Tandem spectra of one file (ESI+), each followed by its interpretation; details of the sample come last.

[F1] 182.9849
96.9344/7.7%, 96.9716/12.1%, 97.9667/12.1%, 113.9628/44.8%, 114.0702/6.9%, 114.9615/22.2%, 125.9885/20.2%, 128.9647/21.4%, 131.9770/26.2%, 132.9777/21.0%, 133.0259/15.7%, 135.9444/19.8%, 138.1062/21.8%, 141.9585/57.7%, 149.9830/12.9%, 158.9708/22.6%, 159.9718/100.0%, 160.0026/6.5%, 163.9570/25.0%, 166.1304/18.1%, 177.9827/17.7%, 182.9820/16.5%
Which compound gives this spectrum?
Reads as inorganic or metal-containing ion. This scan alone may not settle the call. Retention 54 s.

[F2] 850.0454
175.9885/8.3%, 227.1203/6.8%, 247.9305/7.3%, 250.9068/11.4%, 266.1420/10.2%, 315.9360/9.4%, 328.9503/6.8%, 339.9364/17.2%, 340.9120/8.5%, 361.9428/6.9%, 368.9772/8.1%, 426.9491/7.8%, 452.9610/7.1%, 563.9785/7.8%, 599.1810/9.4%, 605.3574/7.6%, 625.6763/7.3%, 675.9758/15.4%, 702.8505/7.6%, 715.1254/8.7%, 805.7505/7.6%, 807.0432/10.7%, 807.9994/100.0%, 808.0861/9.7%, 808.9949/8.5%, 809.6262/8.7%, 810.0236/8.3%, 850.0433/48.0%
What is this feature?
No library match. No confident formula. Neutral losses: C3H6 to 807.9994, HNCO to 807.0432. Retention 54 s.

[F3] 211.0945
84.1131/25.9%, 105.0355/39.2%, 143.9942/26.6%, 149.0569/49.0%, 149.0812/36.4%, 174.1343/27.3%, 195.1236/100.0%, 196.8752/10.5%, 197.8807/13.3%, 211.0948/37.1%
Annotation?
Ion formula C11H15O4+; adduct and structure open. This scan alone may not settle the call. Some main peaks are unassigned, so the spectrum may be mixed. Retention 71 s.

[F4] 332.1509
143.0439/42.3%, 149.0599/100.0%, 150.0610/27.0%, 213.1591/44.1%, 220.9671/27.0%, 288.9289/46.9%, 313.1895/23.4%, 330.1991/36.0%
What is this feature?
Best ion formula, uncertain: C18H22NO5+. This scan alone may not settle the call. Some main peaks are unassigned, so the spectrum may be mixed. Retention 78 s.

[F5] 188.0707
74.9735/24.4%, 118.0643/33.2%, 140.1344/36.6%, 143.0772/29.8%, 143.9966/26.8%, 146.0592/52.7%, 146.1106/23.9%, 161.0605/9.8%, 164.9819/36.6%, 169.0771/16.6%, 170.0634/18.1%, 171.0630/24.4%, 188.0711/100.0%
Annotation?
Ion formula C11H10NO2+; adduct and structure open. Retention 81 s.

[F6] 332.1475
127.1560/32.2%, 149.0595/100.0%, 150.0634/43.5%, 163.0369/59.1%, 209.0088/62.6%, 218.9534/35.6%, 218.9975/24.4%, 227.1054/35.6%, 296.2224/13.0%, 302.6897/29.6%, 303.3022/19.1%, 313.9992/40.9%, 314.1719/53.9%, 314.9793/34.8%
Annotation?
Ion formula C18H22NO5+; adduct and structure open. This scan alone may not settle the call. Some main peaks are unassigned, so the spectrum may be mixed. Retention 82 s.

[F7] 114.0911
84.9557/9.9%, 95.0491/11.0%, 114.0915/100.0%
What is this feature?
Ion formula C6H12NO+; adduct and structure open. This scan alone may not settle the call. Retention 85 s.

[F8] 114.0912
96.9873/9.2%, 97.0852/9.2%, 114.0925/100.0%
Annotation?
Ion formula C6H12NO+; adduct and structure open. This scan alone may not settle the call. Retention 86 s.

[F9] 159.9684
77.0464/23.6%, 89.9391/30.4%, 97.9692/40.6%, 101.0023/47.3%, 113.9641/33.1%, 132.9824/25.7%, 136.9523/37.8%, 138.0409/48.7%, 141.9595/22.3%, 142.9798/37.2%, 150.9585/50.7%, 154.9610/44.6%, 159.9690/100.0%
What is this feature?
Best ion formula, uncertain: C4H2NO4S+. This scan alone may not settle the call. Some main peaks are unassigned, so the spectrum may be mixed. Retention 87 s.

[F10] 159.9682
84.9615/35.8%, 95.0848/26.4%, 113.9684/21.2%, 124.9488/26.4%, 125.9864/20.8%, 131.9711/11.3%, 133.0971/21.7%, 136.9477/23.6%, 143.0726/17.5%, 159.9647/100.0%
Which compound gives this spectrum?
Reads as inorganic or metal-containing ion. This scan alone may not settle the call. Retention 88 s.

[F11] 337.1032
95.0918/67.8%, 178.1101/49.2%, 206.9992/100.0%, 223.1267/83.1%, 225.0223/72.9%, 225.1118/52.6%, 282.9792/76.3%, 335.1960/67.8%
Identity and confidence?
Best ion formula, uncertain: C18H18NaO5+. This ion alone may not settle the call. Some main peaks are unassigned, so the spectrum may be mixed. Retention 89 s.

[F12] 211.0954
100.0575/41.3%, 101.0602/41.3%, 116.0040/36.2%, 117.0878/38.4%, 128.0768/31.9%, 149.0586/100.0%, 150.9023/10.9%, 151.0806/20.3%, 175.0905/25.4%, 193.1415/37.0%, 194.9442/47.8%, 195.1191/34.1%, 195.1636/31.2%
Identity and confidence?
Best ion formula, uncertain: C11H15O4+. This scan alone may not settle the call. Some main peaks are unassigned, so the spectrum may be mixed. Retention 113 s.

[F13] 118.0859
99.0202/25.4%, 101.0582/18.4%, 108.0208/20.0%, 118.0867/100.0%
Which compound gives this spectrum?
Best ion formula, uncertain: C5H12NO2+. Retention 120 s.

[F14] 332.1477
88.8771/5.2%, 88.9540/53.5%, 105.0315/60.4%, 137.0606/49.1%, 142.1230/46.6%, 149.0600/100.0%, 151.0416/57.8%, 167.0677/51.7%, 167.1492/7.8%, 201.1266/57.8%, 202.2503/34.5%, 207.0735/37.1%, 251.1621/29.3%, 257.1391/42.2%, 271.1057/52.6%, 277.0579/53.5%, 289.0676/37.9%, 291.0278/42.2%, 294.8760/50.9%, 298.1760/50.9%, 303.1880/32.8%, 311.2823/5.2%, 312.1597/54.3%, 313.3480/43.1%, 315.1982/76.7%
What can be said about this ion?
Best ion formula, uncertain: C18H22NO5+. This scan alone may not settle the call. Some main peaks are unassigned, so the spectrum may be mixed. Retention 123 s.

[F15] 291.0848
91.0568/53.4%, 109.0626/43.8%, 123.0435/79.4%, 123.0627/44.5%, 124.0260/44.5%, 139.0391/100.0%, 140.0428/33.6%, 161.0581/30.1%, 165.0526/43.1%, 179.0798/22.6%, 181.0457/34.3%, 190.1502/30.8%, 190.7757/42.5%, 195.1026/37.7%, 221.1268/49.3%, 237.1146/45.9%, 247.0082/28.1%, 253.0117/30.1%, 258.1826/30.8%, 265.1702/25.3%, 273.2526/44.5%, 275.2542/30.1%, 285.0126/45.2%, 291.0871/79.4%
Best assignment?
Ion formula C15H15O6+; adduct and structure open. This scan alone may not settle the call. Some main peaks are unassigned, so the spectrum may be mixed. Retention 126 s.

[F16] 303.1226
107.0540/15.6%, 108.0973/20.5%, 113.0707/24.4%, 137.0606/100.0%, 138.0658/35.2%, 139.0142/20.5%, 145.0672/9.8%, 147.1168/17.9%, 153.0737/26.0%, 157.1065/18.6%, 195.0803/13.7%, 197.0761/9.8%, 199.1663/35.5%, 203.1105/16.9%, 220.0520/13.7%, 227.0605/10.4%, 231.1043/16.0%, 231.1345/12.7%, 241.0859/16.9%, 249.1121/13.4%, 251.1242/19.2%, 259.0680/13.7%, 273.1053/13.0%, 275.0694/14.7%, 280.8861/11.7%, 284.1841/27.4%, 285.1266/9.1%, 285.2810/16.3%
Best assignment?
Best ion formula, uncertain: C17H19O5+. Some main peaks are unassigned, so the spectrum may be mixed. Retention 129 s.

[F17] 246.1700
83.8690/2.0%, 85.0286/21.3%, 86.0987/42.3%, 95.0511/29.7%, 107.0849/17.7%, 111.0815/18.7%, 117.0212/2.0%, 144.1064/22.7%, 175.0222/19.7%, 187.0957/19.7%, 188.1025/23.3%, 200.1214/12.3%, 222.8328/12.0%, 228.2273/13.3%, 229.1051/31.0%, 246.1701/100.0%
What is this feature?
Best ion formula, uncertain: C12H24NO4+. This scan alone may not settle the call. Retention 130 s.

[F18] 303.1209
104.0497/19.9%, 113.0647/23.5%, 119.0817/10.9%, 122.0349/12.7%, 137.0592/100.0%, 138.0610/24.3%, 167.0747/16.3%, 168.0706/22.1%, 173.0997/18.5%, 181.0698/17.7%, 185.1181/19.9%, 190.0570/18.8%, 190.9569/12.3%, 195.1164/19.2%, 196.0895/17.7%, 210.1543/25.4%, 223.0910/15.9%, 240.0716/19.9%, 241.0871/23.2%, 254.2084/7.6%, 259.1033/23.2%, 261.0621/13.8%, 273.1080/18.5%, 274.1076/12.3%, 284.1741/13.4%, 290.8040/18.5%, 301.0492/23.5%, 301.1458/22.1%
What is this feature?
Best ion formula, uncertain: C17H19O5+. This scan alone may not settle the call. Some main peaks are unassigned, so the spectrum may be mixed. Retention 130 s.

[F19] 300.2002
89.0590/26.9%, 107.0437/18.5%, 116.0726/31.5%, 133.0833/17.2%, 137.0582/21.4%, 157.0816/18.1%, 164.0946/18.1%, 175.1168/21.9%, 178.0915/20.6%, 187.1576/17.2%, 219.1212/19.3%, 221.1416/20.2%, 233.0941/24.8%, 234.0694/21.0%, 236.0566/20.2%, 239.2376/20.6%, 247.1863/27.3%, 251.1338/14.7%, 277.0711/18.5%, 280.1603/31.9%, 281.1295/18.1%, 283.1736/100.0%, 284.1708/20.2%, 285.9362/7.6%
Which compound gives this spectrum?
Ion formula C12H30NO7+; adduct and structure open. This scan alone may not settle the call. Some main peaks are unassigned, so the spectrum may be mixed. Retention 130 s.

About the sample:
Sample origin: Homo sapiens
Mass spectrometer: maXis
Method: C18 positive ESI, maXis Q-TOF
Treatment: personal products resumed
Clinical group: healthy
Material: skin swab, Foot
Time: week 8
Title: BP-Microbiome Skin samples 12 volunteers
